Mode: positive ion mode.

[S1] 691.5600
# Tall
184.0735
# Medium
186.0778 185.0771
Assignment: Reads as inorganic or metal-containing ion. This scan alone may not settle the call. Estimated probability 0.51. RT = 1032 s

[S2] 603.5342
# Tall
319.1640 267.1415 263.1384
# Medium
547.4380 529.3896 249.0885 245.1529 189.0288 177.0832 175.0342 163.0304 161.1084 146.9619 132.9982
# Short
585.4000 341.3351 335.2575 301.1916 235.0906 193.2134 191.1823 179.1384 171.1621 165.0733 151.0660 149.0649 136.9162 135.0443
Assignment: Tentative composition C39H71O4+. Some main peaks are unassigned, so the spectrum may be mixed. RT = 1037 s

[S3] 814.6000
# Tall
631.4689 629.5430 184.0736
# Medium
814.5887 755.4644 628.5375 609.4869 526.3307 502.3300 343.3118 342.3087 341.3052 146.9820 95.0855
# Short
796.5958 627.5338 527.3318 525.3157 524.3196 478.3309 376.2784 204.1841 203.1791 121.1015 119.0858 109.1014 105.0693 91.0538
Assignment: Fragments with one fitting formula: 121.1015 C9H13+, 119.0858 C9H11+, 109.1014 C8H13+, 95.0855 C7H11+, 91.0538 C7H7+. RT = 1040 s

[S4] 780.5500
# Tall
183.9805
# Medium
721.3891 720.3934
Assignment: Likely the lipid PC 36:5 (C44H78NO8P, [M+H]+). This scan alone may not settle the call. Estimated probability 0.81. RT = 1057 s

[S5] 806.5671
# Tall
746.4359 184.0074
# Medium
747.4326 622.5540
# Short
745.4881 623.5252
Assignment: Tentative composition C46H81NO8P+. Some main peaks are unassigned, so the spectrum may be mixed. RT = 1062 s

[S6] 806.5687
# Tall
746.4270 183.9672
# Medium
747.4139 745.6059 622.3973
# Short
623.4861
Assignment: Tentative composition C46H81NO8P+. Some main peaks are unassigned, so the spectrum may be mixed. RT = 1082 s

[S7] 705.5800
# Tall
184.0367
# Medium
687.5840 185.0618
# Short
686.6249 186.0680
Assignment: Tentative composition C40H82O7P+. This scan alone may not settle the call. RT = 1107 s

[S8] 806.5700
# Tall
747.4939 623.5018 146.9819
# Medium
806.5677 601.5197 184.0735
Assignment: Likely the lipid PC 36:3 (C44H82NO8P, [M+Na]+). Estimated probability 0.84. RT = 1164 s.
Peak assignments: 146.9819: C2H5NaO4P+; 601.5197: C39H69O4+; 747.4939: C41H73NaO8P+; 806.5677: precursor

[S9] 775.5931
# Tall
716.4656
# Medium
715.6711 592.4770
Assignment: Tentative composition C42H84N2O8P+. This scan alone may not settle the call. Some main peaks are unassigned, so the spectrum may be mixed. RT = 1173 s

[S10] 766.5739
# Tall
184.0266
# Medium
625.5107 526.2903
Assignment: Tentative composition C44H81NO7P+. This scan alone may not settle the call. RT = 1190 s

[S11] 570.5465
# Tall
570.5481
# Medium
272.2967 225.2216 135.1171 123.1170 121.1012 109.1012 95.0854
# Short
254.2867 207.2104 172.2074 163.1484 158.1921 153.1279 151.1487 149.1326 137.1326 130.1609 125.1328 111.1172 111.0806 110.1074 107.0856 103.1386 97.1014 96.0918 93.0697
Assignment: Tentative composition C35H72NO4+. This scan alone may not settle the call. Estimated probability 0.70. RT = 1194 s.
Peak assignments: 93.0697: C7H9+; 95.0854: C7H11+; 97.1014: C7H13+; 107.0856: C8H11+; 109.1012: C8H13+; 111.0806: C7H11O+; 111.1172: C8H15+; 121.1012: C9H13+; 123.1170: C9H15+; 125.1328: C9H17+; 135.1171: C10H15+; 137.1326: C10H17+; 149.1326: C11H17+; 151.1487: C11H19+; 153.1279: C10H17O+; 163.1484: C12H19+; 207.2104: C15H27+; 225.2216: C15H29O+; 570.5481: precursor

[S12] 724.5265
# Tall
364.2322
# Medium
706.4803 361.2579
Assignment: Tentative composition C41H75NO7P+. This scan alone may not settle the call. RT = 1209 s

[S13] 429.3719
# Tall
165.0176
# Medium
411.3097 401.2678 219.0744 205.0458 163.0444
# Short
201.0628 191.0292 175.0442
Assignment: Ion formula C29H49O2+; adduct and structure open. This scan alone may not settle the call. Some main peaks are unassigned, so the spectrum may be mixed. RT = 1212 s

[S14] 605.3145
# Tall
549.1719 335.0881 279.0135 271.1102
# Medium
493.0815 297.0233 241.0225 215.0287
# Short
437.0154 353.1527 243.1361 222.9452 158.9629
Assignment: Ion formula C33H51O6P2+; adduct and structure open. This scan alone may not settle the call. Some main peaks are unassigned, so the spectrum may be mixed. RT = 1215 s

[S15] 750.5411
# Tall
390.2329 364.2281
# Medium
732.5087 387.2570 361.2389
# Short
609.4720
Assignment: Likely the lipid PE 38:4 (C43H78NO8P, [M+H-H2O]+). This scan alone may not settle the call. Estimated probability 0.73. RT = 1217 s.
Peak assignments: 361.2389: C22H33O4+; 364.2281: C24H30NO2+; 387.2570: C27H33NO+•; 732.5087: C43H73O7P+•

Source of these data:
Species: Homo sapiens
Acquired on: LTQ Velos ETD
Sample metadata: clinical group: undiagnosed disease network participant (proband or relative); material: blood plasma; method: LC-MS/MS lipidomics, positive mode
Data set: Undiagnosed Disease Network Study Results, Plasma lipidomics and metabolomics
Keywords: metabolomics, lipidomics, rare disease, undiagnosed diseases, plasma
